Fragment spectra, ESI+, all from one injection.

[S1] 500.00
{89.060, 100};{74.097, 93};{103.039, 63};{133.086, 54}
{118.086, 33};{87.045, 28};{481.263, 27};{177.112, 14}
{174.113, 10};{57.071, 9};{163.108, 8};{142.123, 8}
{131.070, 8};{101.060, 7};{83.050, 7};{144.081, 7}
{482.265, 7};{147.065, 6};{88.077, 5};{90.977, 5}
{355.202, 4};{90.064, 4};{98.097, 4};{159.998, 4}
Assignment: By mass alone: 174.113 C8H16NO3+, 163.108 C6H15N2O3+, 144.081 C10H10N+, 142.123 C8H16NO+, 133.086 C6H13O3+, 131.070 C6H11O3+, 118.086 C5H12NO2+, 103.039 C4H7O3+, 101.060 C5H9O2+, 89.060 C4H9O2+, 87.045 C4H7O2+, 74.097 C4H12N+. Possible markers: 133.086 (polyethylene glycol unit), 89.060 (polyethylene glycol unit). tR 220 s.

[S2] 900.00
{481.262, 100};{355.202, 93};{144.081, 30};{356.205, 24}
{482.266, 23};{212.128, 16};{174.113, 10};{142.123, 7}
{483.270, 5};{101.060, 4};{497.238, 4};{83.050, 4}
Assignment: By mass alone: 174.113 C8H16NO3+, 144.081 C10H10N+, 142.123 C8H16NO+. tR 217 s.

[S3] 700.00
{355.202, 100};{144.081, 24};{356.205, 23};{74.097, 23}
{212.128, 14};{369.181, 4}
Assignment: By mass alone: 144.081 C10H10N+, 74.097 C4H12N+. tR 216 s.

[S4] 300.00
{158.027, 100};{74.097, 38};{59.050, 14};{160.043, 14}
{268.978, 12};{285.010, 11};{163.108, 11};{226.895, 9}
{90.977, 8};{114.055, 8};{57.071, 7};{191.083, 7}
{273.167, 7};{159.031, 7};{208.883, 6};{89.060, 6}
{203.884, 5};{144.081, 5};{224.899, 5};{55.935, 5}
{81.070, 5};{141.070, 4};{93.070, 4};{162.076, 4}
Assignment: By mass alone: 89.060 C4H9O2+, 74.097 C4H12N+. tR 218 s.

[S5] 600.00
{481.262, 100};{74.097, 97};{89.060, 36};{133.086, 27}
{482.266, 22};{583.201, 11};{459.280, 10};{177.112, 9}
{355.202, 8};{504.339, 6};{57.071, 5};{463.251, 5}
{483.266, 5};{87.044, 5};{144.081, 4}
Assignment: By mass alone: 133.086 C6H13O3+, 89.060 C4H9O2+, 74.097 C4H12N+. Possible markers: 133.086 (polyethylene glycol unit), 89.060 (polyethylene glycol unit). tR 216 s.

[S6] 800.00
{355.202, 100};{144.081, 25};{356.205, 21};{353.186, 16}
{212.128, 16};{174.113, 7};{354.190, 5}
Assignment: By mass alone: 174.113 C8H16NO3+, 144.081 C10H10N+. tR 217 s.

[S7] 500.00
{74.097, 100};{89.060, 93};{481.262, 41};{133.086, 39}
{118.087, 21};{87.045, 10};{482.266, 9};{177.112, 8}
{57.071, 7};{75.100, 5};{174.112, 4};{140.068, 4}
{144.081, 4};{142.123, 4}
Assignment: By mass alone: 133.086 C6H13O3+, 118.087 C5H12NO2+, 89.060 C4H9O2+, 87.045 C4H7O2+, 74.097 C4H12N+. Possible markers: 133.086 (polyethylene glycol unit), 89.060 (polyethylene glycol unit). tR 216 s.

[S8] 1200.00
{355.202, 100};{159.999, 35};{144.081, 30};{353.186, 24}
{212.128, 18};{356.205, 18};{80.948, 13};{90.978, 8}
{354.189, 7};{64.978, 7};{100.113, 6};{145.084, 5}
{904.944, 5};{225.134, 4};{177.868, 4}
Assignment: By mass alone: 144.081 C10H10N+, 100.113 C6H14N+. tR 219 s.

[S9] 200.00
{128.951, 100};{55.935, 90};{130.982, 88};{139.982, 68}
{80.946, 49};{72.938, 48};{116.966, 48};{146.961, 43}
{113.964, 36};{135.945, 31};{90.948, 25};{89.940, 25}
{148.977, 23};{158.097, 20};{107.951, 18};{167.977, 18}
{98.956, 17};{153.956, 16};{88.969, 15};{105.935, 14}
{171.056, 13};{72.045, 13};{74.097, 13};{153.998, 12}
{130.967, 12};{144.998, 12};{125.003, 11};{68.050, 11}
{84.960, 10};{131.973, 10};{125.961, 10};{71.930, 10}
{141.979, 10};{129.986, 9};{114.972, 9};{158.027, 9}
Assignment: Likely inorganic or metal-containing ion. (p = 0.80). tR 219 s.

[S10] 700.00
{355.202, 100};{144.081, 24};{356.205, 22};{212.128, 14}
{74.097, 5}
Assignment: By mass alone: 144.081 C10H10N+, 74.097 C4H12N+. tR 218 s.

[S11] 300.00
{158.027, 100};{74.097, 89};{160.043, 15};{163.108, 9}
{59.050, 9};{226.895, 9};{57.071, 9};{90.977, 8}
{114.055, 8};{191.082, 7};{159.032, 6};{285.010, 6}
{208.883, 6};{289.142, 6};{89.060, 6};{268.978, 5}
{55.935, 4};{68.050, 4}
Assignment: By mass alone: 89.060 C4H9O2+, 74.097 C4H12N+. tR 216 s.

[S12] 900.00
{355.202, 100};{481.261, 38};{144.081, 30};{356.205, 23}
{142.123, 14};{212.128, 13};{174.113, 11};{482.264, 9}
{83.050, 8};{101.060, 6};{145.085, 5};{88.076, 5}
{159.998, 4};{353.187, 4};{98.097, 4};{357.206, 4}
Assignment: By mass alone: 174.113 C8H16NO3+, 144.081 C10H10N+, 142.123 C8H16NO+, 101.060 C5H9O2+, 88.076 C4H10NO+, 83.050 C5H7O+. tR 219 s.

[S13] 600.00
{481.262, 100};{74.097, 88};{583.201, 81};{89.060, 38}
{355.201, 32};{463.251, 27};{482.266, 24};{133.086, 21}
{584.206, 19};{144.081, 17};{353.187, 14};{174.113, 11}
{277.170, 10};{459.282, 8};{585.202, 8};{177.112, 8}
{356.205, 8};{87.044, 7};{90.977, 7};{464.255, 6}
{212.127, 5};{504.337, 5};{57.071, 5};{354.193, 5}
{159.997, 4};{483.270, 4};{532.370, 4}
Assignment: By mass alone: 174.113 C8H16NO3+, 144.081 C10H10N+, 133.086 C6H13O3+, 89.060 C4H9O2+, 87.044 C4H7O2+, 74.097 C4H12N+. Possible markers: 133.086 (polyethylene glycol unit), 89.060 (polyethylene glycol unit). tR 218 s.

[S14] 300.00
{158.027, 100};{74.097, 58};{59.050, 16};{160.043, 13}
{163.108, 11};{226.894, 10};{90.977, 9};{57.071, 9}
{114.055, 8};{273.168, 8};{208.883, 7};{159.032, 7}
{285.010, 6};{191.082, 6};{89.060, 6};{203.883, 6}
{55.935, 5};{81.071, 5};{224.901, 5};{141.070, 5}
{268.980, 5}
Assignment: By mass alone: 89.060 C4H9O2+, 74.097 C4H12N+. tR 220 s.

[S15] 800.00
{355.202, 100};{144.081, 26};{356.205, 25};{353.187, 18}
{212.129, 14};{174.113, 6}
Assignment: By mass alone: 174.113 C8H16NO3+, 144.081 C10H10N+. tR 218 s.

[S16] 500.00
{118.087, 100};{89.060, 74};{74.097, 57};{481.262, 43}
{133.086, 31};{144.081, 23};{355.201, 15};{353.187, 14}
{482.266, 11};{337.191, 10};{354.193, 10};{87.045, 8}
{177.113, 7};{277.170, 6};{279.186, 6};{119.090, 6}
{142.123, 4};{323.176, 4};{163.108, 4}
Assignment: By mass alone: 144.081 C10H10N+, 133.086 C6H13O3+, 118.087 C5H12NO2+, 89.060 C4H9O2+, 87.045 C4H7O2+, 74.097 C4H12N+. Possible markers: 133.086 (polyethylene glycol unit), 89.060 (polyethylene glycol unit). tR 218 s.

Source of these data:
Acquired on: Q Exactive HF
Preparation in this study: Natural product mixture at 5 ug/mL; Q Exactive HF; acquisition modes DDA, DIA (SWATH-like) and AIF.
Run details: method: data-independent acquisition (DIA/SWATH), Q Exactive HF; dose: 5 ug/mL; run type: standard; material: mixture of natural product standards
Study: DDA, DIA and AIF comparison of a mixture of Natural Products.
Keywords: DDA MS/MS, DIA, AIF, Natural Products
MassIVE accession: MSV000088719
